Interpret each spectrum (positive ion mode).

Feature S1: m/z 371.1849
73.047 : 9 / 91.058 : 44 / 93.070 : 7 <C7H9+> / 95.049 : 18 <C6H7O+> / 107.086 : 7 <C8H11+> / 109.065 : 100 <C7H9O+> / 119.086 : 7 <C9H11+> / 123.044 : 7 <C7H7O2+> / 131.086 : 8 <C10H11+> / 135.044 : 8 <C8H7O2+> / 137.060 : 26 <C8H9O2+> / 149.060 : 12 <C9H9O2+> / 175.075 : 8 <C11H11O2+> / 187.075 : 8 <C12H11O2+> / 215.070 : 12 <C13H11O3+> / 229.086 : 8 <C14H13O3+> / 235.132 : 13 / 285.010 : 25 / 353.174 : 9 <C22H25O4+ loss of H2O> / 355.070 : 28 / 356.071 : 7 / 371.184 : 11 <precursor>
What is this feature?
C22H27O5+; most likely C22H26O5 as [M+H]+. No structure assigned. Estimated probability 0.76. tR 18.7 min.

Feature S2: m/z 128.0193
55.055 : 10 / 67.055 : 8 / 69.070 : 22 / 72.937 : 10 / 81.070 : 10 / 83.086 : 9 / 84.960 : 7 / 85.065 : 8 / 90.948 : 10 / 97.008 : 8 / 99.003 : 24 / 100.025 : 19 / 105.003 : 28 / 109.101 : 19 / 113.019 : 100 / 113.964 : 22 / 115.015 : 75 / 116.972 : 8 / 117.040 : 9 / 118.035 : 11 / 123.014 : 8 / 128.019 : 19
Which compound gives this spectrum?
Mass differences fit CO to 100.025. No confident formula. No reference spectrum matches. tR 18.7 min.

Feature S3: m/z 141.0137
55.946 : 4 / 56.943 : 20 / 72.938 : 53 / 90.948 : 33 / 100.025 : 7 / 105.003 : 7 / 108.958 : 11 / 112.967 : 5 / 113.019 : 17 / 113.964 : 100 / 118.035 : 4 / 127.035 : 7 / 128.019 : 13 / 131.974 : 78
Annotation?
Reads as inorganic or metal-containing ion. Estimated probability 0.80. tR 19.0 min.

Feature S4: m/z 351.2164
67.055 : 10 <C5H7+> / 69.070 : 11 <C5H9+> / 71.086 : 61 <C5H11+> / 79.054 : 15 <C6H7+> / 81.070 : 18 <C6H9+> / 93.070 : 16 <C7H9+> / 95.049 : 13 <C6H7O+> / 95.086 : 14 <C7H11+> / 99.081 : 100 <C6H11O+> / 105.070 : 19 <C8H9+> / 121.065 : 13 <C8H9O+> / 137.133 : 13 <C10H17+> / 151.111 : 23 <C10H15O+> / 157.102 : 12 <C12H13+> / 171.119 : 31 / 195.138 : 16 <C12H19O2+> / 199.111 : 12 / 217.122 : 16 <C14H17O2+> / 313.095 : 11 / 315.195 : 18 <C20H27O3+ loss of 2 H2O> / 333.203 : 13 / 351.213 : 15
Annotation?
C20H31O5+; most likely C20H30O5 as [M+H]+. No structure assigned. Estimated probability 0.82. tR 18.7 min.
Ranked candidates for C20H30O5 [M+H]+: 15-dehydro-prostaglandin I2, CCCCCC(=O)C=CC1C(O)CC2OC(=CCCCC(=O)O)CC21 (45%); 1-(5-oxooxolan-2-yl)hexadec-8-ene-4,7,11-trione, CCCCCC(=O)CC=CC(=O)CCC(=O)CCCC1CCC(=O)O1 (23%); CCCCCC(=O)C=CC1C2CC(OO2)C1CC=CCCCC(=O)O (5%); none of these (27%)

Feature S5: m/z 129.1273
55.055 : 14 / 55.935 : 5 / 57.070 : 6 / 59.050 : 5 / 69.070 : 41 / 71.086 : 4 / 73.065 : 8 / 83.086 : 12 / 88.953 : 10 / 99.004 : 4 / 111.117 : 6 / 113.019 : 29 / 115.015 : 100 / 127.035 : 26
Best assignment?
C8H17O+; most likely C8H16O as [M+H]+. No structure assigned. Some main peaks are unassigned, so the spectrum may be mixed. tR 18.8 min.

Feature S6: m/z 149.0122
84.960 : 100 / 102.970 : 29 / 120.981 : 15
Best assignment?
Probably not a sample metabolite as such: calcium adduct ion, CaC3H9O4+. Estimated probability 0.72. tR 18.9 min.

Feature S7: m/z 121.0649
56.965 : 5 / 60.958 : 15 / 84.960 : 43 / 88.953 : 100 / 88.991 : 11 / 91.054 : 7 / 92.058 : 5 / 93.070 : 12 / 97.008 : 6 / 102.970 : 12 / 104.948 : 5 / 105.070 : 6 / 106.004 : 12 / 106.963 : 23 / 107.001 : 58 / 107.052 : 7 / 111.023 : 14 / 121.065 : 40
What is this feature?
Ion formula probably C8H9O+. This ion alone may not settle the call. Some main peaks are unassigned, so the spectrum may be mixed. tR 18.9 min.

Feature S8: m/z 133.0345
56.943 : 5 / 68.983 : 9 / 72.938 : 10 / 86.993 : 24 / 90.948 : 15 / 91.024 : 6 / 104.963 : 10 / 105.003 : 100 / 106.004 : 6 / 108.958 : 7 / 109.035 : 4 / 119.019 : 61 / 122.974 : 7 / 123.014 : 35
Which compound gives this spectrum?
Probably not a sample metabolite as such: magnesium adduct ion, MgC3H9O4+. Estimated probability 0.97. tR 18.7 min.

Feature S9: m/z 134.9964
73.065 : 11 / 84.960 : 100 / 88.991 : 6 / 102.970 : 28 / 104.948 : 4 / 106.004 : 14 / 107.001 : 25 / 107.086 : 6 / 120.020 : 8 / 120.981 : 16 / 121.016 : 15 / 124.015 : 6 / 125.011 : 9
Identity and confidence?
Reads as metal adduct ion. Estimated probability 0.83. tR 18.7 min.

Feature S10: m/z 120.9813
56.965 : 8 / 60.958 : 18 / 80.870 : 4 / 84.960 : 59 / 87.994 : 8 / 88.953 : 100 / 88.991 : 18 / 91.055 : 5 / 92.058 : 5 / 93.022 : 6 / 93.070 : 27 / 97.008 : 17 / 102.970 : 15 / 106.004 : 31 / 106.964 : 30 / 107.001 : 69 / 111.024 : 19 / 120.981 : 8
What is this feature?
Mass differences fit H2O to 102.970, 2 H2O to 84.960. No confident formula. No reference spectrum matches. tR 18.6 min.

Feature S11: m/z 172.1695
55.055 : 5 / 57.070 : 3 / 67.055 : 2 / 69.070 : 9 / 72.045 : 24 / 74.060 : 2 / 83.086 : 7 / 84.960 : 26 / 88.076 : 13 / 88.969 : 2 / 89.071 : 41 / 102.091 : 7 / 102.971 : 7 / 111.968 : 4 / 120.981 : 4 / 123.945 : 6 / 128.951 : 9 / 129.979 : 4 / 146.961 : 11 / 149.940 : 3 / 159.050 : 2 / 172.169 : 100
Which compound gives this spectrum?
C10H22NO+; most likely C10H21NO as [M+H]+. No structure assigned. tR 18.9 min.

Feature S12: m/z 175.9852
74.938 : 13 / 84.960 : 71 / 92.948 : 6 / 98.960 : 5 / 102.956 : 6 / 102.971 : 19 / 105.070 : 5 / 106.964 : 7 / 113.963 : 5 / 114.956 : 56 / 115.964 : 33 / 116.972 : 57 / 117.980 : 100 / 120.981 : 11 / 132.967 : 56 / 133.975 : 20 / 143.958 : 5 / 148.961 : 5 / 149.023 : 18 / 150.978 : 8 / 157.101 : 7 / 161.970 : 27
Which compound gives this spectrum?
Reads as inorganic or metal-containing ion. Estimated probability 0.80. tR 18.7 min.

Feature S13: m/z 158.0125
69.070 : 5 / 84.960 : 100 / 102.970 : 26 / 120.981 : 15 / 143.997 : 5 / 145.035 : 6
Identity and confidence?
Probably not a sample metabolite as such: calcium adduct ion, CaC4H8NO3+. Estimated probability 0.67. tR 19.0 min.

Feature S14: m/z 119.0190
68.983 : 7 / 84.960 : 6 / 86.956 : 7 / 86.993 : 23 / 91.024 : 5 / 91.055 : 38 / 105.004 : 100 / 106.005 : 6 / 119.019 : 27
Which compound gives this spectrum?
Probably not a sample metabolite as such: magnesium adduct ion, MgC2H7O4+. Estimated probability 0.97. tR 18.8 min.

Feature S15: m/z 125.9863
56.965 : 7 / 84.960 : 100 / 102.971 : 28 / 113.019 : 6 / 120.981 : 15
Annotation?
Probably not a sample metabolite as such: calcium adduct ion, CaC3H4NO2+. Estimated probability 0.65. tR 18.8 min.

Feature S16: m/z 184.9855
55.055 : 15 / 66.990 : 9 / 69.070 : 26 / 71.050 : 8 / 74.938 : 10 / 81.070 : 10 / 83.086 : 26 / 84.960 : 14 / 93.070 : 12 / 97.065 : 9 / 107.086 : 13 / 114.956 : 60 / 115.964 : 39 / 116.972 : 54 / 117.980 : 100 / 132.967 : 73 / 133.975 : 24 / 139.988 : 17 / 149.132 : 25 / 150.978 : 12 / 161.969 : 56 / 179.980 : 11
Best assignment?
Reads as inorganic or metal-containing ion. Estimated probability 0.80. tR 18.8 min.

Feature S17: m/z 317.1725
55.055 : 5 <C4H7+> / 84.960 : 12 / 95.086 : 4 <C7H11+> / 102.970 : 5 / 121.065 : 4 <C8H9O+> / 161.096 : 4 <C11H13O+> / 281.190 : 6 / 299.127 : 5 / 299.162 : 100 <C17H24NaO3+ loss of H2O> / 299.199 : 11 / 300.165 : 19 / 317.171 : 23 <precursor>
Best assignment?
C17H26NaO4+; most likely C17H26O4 as [M+Na]+. No structure assigned. Estimated probability 0.71. tR 18.7 min.
Ranked candidates for C17H26O4 [M+Na]+: 2-decyl-4,6-dihydroxybenzoic acid, CCCCCCCCCCc1cc(O)cc(O)c1C(=O)O (6%); 2-hydroxy-6-(10-hydroxydecyl)benzoic acid, O=C(O)c1c(O)cccc1CCCCCCCCCCO (4%); none of these (90%)

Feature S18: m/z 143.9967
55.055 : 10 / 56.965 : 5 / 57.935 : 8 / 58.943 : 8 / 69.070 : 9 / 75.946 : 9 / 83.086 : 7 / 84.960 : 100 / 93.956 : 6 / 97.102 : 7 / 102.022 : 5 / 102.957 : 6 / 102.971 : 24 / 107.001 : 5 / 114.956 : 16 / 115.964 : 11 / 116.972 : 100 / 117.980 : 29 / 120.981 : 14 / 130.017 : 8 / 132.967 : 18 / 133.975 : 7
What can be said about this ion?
Reads as inorganic or metal-containing ion. Estimated probability 0.80. tR 18.7 min.

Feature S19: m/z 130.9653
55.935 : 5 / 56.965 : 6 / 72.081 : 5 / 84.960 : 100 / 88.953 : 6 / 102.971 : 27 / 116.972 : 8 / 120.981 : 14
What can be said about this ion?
Reads as inorganic or metal-containing ion. Estimated probability 0.80. tR 18.8 min.

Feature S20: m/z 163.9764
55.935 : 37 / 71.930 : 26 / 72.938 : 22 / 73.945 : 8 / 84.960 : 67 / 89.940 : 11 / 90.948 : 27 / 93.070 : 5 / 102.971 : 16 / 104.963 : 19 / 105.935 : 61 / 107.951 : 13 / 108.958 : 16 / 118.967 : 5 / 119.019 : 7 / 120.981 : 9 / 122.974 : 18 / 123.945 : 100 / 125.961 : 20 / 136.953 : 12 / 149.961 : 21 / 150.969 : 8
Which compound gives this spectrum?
Reads as inorganic or metal-containing ion. Estimated probability 0.80. tR 19.0 min.

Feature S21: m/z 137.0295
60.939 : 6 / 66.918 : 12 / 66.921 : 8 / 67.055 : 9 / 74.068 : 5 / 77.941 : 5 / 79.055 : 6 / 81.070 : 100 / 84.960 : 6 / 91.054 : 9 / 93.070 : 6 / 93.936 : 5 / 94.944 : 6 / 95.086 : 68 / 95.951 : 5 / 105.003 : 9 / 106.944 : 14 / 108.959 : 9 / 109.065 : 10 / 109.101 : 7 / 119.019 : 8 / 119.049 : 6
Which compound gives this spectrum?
By mass alone: 91.054 C7H7+. No confident formula. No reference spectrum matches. tR 18.9 min.

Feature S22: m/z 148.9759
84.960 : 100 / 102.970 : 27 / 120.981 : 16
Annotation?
Mass differences fit CO to 120.981, CH2O2 to 102.970, CH2O2 + H2O to 84.960. No confident formula. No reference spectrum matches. tR 18.9 min.

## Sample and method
Organism or sample type: Pavona decussata
MS platform: ThermoTM Q-ExactiveTM mass spectrometer
Preparation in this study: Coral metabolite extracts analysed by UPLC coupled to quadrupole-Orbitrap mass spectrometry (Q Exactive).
Material: coral
Title: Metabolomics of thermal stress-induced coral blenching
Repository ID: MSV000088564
